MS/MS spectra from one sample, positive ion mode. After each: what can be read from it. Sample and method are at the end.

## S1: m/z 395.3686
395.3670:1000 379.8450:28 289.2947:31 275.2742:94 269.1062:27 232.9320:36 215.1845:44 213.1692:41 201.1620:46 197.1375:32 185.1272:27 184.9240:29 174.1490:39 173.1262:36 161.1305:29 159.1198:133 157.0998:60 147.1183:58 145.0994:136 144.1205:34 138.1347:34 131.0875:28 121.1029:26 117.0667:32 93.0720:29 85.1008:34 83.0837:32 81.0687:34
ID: Tentative composition C29H47+. Eluted at 429 s.

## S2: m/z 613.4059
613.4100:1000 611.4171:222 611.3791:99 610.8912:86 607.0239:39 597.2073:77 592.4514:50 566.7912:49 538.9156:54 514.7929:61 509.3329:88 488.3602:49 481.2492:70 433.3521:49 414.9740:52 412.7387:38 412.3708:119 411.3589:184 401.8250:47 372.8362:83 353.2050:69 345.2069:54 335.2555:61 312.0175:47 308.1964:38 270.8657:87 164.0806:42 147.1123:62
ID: Composition C35H58NaO7+; not identified further. This ion alone may not settle the call. Eluted at 435 s.

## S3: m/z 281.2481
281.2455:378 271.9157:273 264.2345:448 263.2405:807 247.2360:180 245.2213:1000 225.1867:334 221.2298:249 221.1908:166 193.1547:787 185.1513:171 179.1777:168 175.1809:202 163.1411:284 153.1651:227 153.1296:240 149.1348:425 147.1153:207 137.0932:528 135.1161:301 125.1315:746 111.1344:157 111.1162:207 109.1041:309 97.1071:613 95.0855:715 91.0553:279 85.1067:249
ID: Composition C18H33O2+; not identified further. Some main peaks are unassigned, so the spectrum may be mixed. Eluted at 438 s.

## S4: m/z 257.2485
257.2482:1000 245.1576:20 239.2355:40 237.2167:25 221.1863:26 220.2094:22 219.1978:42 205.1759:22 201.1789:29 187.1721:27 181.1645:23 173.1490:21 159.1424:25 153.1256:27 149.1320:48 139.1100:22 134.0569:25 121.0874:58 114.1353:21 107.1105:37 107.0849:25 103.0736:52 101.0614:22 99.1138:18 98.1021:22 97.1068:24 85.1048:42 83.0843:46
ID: Tentative composition C16H33O2+. Eluted at 457 s.

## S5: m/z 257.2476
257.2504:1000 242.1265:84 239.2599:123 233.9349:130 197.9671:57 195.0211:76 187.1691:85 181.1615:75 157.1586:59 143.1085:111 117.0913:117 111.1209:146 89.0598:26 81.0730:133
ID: Composition C16H33O2+; not identified further. This scan alone may not settle the call. Eluted at 459 s.

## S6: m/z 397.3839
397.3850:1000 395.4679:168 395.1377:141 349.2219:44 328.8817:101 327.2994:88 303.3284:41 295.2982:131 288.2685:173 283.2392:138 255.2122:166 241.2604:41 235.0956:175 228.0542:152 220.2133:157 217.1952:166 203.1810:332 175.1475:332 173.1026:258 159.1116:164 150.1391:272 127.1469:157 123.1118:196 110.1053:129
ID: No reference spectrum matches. Ranked ion formulas (unconfirmed): C29H49+, score 0.31. Eluted at 478 s.

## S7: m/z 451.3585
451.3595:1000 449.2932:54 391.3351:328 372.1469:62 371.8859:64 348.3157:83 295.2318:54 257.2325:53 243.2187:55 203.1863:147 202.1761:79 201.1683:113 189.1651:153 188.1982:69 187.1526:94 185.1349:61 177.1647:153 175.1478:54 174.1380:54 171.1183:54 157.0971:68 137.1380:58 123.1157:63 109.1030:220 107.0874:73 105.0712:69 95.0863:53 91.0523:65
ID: Tentative composition C31H47O2+. Eluted at 479 s.

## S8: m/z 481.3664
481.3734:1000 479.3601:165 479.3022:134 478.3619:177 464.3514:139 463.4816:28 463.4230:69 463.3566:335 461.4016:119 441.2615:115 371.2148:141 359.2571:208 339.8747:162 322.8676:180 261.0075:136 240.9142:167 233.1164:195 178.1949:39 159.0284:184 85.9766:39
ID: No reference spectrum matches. Ranked ion formulas (unconfirmed): C27H49N2O5+, score 0.35. Mass differences fit H2O to 463.3566. Eluted at 486 s.

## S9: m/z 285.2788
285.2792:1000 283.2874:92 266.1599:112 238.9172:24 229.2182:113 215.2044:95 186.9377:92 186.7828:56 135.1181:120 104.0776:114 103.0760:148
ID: Tentative composition C18H37O2+. Eluted at 490 s.

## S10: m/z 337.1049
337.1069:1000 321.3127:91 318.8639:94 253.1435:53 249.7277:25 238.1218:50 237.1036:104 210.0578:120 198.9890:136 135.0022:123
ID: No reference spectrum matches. Ranked ion formulas (unconfirmed): C16H21N2O2S2+, score 0.22. Eluted at 505 s.

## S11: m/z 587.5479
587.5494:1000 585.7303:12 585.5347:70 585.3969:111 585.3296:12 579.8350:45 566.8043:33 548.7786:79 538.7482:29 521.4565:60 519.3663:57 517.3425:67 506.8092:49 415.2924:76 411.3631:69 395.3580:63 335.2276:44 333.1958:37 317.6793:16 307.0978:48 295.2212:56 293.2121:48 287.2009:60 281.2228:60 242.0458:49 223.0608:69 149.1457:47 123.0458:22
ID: Composition C36H72N2NaO2+; not identified further. This ion alone may not settle the call. Eluted at 515 s.

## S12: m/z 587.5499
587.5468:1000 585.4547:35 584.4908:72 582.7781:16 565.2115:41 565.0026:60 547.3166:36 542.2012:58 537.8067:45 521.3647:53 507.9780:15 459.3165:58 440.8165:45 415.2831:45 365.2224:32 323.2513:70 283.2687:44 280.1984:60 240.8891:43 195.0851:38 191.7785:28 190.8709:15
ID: Composition C36H72N2NaO2+; not identified further. This ion alone may not settle the call. Eluted at 518 s.

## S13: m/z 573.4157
573.4073:1000[C33H58NaO6+ (precursor)] 571.3962:158 571.3345:46 558.7593:34 554.6395:54 549.2970:40 505.3813:40[C29H54NaO5+ (loss of C4H4O)] 488.4542:42 460.8193:37 453.3307:41[C28H46NaO3+ (loss of C5H12O3)] 428.8434:44 403.2914:48 400.8403:59 365.3097:40[C23H41O3+] 321.0575:43 320.1886:74 319.1845:126[C17H28NaO4+] 318.1717:125 317.1740:753[C17H26NaO4+] 315.1447:51 309.2324:42 292.1439:36 291.1141:59 235.1327:59 156.9769:51 140.8998:43 132.9829:66 117.9573:48
ID: Ion C33H58NaO6+, likely [M+Na]+ of C33H58O6; structure open. This scan alone may not settle the call. (p = 0.79). Eluted at 521 s.

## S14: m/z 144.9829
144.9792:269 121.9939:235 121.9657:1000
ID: Tentative composition C5H2N2NaS+. This scan alone may not settle the call. Some main peaks are unassigned, so the spectrum may be mixed. Eluted at 523 s.

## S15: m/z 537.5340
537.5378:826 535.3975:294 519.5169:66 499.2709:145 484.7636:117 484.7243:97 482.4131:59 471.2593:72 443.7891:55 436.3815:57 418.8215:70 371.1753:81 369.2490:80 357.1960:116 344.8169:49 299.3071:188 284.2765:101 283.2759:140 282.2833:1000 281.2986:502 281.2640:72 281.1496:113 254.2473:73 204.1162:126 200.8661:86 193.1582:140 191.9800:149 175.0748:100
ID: Composition C34H69N2O2+; not identified further. This scan alone may not settle the call. Some main peaks are unassigned, so the spectrum may be mixed. Eluted at 530 s.

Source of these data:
Acquired on: maXis
This injection: method: C18 reverse phase, ESI positive, maXis; run type: blank
Title: Shiseido skin samples
Keywords: skin, beauty products
MassIVE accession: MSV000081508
